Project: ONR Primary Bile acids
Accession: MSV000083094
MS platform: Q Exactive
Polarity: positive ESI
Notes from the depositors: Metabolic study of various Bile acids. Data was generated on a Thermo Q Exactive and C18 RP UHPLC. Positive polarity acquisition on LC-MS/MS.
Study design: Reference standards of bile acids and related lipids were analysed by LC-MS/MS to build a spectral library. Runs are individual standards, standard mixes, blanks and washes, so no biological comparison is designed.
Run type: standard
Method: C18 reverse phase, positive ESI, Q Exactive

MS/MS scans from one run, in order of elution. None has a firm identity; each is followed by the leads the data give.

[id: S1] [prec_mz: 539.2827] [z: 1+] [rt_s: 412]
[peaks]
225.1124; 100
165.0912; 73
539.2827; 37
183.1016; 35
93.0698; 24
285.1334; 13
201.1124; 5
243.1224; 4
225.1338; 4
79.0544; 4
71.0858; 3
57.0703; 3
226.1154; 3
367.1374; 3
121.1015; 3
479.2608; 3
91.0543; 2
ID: C26H44NaO10+; most likely C26H44O10 as [M+Na]+. No structure assigned. (p = 0.89)

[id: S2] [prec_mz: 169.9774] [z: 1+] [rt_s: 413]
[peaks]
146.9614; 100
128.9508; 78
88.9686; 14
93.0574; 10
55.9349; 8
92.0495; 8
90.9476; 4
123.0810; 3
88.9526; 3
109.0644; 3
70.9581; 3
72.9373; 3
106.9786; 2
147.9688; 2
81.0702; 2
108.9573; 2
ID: Likely inorganic or metal-containing ion. (p = 0.80)

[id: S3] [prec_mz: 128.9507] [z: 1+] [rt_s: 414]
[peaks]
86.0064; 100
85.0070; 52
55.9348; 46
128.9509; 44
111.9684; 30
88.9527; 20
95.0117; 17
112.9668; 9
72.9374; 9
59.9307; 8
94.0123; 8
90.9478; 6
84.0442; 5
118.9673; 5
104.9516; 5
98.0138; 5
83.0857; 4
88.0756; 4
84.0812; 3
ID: Likely inorganic or metal-containing ion. This scan alone may not settle the call. (p = 0.78)

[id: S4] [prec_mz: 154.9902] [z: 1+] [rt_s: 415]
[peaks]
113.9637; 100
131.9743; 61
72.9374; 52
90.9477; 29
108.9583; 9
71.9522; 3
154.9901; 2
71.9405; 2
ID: Likely inorganic or metal-containing ion. (p = 0.80)

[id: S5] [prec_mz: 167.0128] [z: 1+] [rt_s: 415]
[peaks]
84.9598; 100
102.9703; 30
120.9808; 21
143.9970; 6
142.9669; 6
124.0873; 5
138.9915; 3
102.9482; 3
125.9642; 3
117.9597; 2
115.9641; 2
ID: Likely inorganic or metal-containing ion. (p = 0.80)

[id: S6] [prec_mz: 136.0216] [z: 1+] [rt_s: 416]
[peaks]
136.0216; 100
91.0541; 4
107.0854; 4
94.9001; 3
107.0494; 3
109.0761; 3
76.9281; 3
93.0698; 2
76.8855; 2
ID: Likely inorganic or metal-containing ion. This scan alone may not settle the call. (p = 0.78)

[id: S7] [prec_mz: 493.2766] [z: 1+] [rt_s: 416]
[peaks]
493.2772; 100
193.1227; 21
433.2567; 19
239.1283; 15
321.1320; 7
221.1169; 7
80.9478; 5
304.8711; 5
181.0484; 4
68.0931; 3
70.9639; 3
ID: Losses from the precursor: C2H4O2 to 433.2567. C25H42NaO8+; most likely C25H42O8 as [M+Na]+. No structure assigned. (p = 0.71)

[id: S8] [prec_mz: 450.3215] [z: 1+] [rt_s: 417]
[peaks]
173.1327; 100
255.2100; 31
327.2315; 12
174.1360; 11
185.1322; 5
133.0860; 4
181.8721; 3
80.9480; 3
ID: [M+NH4]+ of C26H40O5, probably CC(C)c1ccc2c(c1)CCC1C(C)(C(=O)OCCOCCOCCO)CCCC21C. Likely class: Prenol lipids. (p = 0.74).
Chance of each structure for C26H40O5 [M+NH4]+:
- CC(C)c1ccc2c(c1)CCC1C(C)(C(=O)OCCOCCOCCO)CCCC21C: 74%
- none of these: 26%

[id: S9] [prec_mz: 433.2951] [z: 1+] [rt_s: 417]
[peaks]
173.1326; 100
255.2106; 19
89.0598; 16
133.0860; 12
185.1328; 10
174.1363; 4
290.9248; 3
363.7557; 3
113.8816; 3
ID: [M+H]+ of C26H40O5; best candidate, uncertain: CC(C)c1ccc2c(c1)CCC1C(C)(C(=O)OCCOCCOCCO)CCCC21C. Likely class: Prenol lipids. (p = 0.67).
Chance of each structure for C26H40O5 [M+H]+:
- CC(C)c1ccc2c(c1)CCC1C(C)(C(=O)OCCOCCOCCO)CCCC21C: 67%
- none of these: 33%

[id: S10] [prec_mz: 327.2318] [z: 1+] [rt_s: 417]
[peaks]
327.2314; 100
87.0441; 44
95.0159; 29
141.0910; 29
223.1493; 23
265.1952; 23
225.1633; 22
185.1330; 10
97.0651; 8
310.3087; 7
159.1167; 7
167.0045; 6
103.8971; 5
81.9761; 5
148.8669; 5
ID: Tentative composition C22H31O2+. (p = 0.76)

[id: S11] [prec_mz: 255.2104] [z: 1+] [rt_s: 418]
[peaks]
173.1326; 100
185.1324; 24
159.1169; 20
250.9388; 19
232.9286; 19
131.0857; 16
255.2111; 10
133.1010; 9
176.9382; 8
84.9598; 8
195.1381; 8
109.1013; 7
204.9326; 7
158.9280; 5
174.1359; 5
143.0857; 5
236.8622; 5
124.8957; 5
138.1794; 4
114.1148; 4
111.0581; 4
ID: Ion formula C19H27+; adduct and structure open. This scan alone may not settle the call. (p = 0.95).
Chance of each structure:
- 18-Norabieta-8,11,13-trien-4-ol, CC(C)c1ccc2c(c1)CCC1C(C)(O)CCCC21C as [M+H-H2O]+: 34%
- C=C1CCCC2(C)c3ccc(C(C)C)cc3CCC12 as [M+H]+: 15%
- CC1=CCC2(C)c3ccc(C(C)C)cc3CCC2C1 as [M+H]+: 3%
- none of these: 48%

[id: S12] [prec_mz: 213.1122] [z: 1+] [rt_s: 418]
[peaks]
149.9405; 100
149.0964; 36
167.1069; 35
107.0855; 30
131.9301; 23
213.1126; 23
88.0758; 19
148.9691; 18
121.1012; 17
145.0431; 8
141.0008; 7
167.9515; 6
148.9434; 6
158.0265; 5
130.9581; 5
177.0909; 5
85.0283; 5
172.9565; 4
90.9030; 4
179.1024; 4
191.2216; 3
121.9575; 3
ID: Losses from the precursor: CH2O2 to 167.1069, CH2O2 + H2O to 149.0964. Tentative composition C11H17O4+. The call may need more than this one scan.

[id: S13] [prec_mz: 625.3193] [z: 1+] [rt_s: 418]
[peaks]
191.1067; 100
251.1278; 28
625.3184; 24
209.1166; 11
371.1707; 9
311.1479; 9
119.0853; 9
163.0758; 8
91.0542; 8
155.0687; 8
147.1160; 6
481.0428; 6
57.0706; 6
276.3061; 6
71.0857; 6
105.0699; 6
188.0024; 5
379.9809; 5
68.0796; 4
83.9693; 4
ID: By mass alone: 119.0853 C9H11+, 105.0699 C8H9+, 91.0542 C7H7+, 71.0857 C5H11+. Candidate ion formulas, none certain: C32H49O12+ 0.10.

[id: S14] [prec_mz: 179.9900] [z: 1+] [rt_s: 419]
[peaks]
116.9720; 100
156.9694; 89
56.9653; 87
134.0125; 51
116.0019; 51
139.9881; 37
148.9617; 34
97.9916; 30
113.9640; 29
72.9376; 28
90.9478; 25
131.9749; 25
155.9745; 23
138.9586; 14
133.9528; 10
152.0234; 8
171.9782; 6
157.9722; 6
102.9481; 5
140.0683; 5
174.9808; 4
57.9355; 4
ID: Likely inorganic or metal-containing ion. (p = 0.80)

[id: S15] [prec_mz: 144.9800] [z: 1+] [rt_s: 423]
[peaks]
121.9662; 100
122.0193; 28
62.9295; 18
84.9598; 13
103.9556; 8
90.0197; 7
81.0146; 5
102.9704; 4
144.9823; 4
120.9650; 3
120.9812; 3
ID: Likely inorganic or metal-containing ion. (p = 0.80)
